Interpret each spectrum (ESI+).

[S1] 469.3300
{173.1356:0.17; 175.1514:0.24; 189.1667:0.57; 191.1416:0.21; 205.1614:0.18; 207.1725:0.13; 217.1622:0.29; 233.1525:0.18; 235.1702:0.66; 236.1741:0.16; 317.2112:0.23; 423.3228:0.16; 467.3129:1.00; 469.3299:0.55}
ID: Best ion formula, uncertain: C30H45O4+. This scan alone may not settle the call. tR 6.6 min.

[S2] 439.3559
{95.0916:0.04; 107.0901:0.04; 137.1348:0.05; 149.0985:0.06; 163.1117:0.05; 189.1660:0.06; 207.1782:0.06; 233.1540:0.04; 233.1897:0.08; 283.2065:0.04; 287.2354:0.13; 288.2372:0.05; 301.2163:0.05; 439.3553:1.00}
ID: No confident formula. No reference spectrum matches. tR 8.3 min.

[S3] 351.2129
{135.0808:0.06 (C9H11O+); 137.0613:0.04; 163.1124:0.04 (C11H15O+); 194.0924:0.04; 207.1010:0.04; 222.1228:0.03; 261.1094:0.68; 262.1125:0.15; 263.1250:1.00 (C13H20NaO4+ loss of C5H12O); 264.1288:0.13; 333.2033:0.03}
ID: Tentatively the lipid FA 18:2;O3 (C18H32O5, [M+Na]+). This scan alone may not settle the call. (p = 0.64). tR 5.4 min.

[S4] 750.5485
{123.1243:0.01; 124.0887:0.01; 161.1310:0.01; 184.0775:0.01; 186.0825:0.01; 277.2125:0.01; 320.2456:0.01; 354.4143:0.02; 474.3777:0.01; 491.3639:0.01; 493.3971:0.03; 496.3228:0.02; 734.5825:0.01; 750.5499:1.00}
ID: Ion formula C41H77NNaO9+; adduct and structure open. Another ion of the same compound would help confirm this. tR 8.8 min.

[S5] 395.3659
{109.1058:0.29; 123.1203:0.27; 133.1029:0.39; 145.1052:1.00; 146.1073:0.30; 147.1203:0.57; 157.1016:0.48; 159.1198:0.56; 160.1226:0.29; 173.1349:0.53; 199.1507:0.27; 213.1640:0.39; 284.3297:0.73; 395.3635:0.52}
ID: By mass alone: 157.1016 C12H13+, 133.1029 C10H13+. No confident formula. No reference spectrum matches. tR 8.6 min.

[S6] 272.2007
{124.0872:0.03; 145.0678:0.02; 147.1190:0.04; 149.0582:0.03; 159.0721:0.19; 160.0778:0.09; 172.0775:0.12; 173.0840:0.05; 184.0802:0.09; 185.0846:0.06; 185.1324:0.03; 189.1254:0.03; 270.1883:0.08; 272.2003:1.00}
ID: C18H26NO+; most likely C18H25NO as [M+H]+. No structure assigned. tR 5.5 min.

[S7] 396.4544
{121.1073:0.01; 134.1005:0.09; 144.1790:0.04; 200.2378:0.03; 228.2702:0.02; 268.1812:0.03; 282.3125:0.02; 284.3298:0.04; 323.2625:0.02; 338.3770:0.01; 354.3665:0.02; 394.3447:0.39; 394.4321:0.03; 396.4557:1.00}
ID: Best ion formula, uncertain: C27H58N+. This scan alone may not settle the call. tR 9.0 min.

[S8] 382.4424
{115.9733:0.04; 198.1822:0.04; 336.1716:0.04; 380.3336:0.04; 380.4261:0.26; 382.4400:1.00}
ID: Ion formula C26H56N+; adduct and structure open. This scan alone may not settle the call. tR 10.6 min.

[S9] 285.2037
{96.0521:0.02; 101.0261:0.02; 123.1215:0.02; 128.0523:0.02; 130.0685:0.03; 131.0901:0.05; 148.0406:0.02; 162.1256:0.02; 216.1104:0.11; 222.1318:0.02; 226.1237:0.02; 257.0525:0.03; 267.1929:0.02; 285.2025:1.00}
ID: No confident formula. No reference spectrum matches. tR 3.5 min.

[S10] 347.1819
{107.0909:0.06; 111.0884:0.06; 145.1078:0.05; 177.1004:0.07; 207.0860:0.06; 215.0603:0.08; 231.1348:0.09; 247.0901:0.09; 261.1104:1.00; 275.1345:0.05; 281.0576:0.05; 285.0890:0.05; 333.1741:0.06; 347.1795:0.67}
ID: Ranked ion formulas (unconfirmed): C15H27N2O7+ (46% of fragment height). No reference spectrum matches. tR 5.3 min.

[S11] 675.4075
{194.0924:0.04; 222.1234:0.08; 233.1150:0.03; 261.1096:1.00 (C13H18NaO4+); 262.1136:0.14; 263.1255:0.33 (C13H20NaO4+); 333.2039:0.04; 347.1828:0.04; 349.1973:0.32; 350.2009:0.07; 351.2132:0.31 (C27H27+); 352.2155:0.04}
ID: Best ion formula, uncertain: C36H60NaO10+. (p = 0.87). tR 5.4 min.

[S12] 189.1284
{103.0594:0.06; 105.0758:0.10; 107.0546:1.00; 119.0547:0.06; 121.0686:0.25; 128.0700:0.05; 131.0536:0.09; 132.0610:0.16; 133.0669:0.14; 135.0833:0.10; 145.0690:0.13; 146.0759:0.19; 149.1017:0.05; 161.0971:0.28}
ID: Best ion formula, uncertain: C13H17O+. The call may need more than this one scan. Much of the strong signal is not assigned to this ion. tR 5.3 min.

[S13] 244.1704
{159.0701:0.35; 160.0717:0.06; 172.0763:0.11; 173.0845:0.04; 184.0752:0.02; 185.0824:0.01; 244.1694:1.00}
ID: Best ion formula, uncertain: C16H22NO+. This scan alone may not settle the call. tR 4.7 min.

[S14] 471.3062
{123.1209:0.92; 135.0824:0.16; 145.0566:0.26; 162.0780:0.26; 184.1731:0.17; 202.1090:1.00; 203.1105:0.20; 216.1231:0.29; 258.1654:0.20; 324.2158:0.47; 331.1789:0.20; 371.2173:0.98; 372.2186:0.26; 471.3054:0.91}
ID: By mass alone: 135.0824 C9H11O+. No confident formula. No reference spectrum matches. tR 4.3 min.

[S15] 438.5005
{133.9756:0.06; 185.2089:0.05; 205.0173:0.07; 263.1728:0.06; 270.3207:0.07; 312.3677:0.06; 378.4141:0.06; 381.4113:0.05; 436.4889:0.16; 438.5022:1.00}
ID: Best ion formula, uncertain: C30H64N+. This scan alone may not settle the call. tR 11.9 min.

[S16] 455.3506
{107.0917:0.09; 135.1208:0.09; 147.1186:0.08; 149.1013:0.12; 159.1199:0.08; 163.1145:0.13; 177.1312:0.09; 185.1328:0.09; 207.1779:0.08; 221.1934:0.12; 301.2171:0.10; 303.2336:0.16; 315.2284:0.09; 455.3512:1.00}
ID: Ion formula C30H47O3+; adduct and structure open. tR 6.7 min.

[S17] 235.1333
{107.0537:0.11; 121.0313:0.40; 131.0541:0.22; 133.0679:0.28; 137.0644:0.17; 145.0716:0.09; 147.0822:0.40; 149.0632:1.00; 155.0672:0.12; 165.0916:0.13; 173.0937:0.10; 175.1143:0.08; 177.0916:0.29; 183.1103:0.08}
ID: Best ion formula, uncertain: C14H19O3+. Much of the strong signal is not assigned to this ion. tR 5.0 min.

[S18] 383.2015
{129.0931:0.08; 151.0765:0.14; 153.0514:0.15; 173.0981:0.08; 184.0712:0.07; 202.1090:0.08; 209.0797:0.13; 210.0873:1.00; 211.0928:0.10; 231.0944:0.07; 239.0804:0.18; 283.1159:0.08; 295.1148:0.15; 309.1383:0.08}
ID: No confident formula. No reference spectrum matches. tR 4.4 min.

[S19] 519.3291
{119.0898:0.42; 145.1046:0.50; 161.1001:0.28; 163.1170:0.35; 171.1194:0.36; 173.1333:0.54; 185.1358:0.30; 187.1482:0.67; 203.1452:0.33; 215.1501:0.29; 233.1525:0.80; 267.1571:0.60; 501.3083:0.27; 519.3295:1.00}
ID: By mass alone: 173.1333 C13H17+. No confident formula. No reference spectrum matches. tR 4.2 min.

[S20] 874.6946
{135.1216:0.04; 159.1185:0.03; 163.1506:0.03; 184.0732:0.03; 187.1488:0.05 (C14H19+); 191.1091:0.06 (C12H15O2+); 377.3196:1.00 (C28H41+); 378.3220:0.31; 379.3260:0.06; 393.3164:0.06 (C28H41O+); 395.3301:0.07 (C28H43O+); 429.3326:0.06; 451.3160:0.24}
ID: Best ion formula, uncertain: C56H92NO6+. (p = 0.53). tR 8.1 min.

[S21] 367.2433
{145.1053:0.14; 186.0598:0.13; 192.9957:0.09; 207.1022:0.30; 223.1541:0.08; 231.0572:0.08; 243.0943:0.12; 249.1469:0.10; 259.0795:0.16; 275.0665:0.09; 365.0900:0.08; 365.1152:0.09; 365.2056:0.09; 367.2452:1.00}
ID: No confident formula. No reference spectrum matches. tR 4.9 min.

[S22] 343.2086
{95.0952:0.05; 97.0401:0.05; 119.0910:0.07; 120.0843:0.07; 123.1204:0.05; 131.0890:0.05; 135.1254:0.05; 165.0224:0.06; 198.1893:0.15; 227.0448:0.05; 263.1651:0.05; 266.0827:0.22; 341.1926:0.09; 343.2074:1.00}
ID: By mass alone: 97.0401 C4H5N2O+. No confident formula. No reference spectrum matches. tR 3.8 min.

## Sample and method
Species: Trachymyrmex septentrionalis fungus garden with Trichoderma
Acquired on: impact
Preparation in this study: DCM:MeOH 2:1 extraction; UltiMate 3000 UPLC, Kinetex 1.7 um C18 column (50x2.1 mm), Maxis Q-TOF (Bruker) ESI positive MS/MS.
Sample metadata: material: fungus garden; extract: dichloromethane-methanol 2:1
Title: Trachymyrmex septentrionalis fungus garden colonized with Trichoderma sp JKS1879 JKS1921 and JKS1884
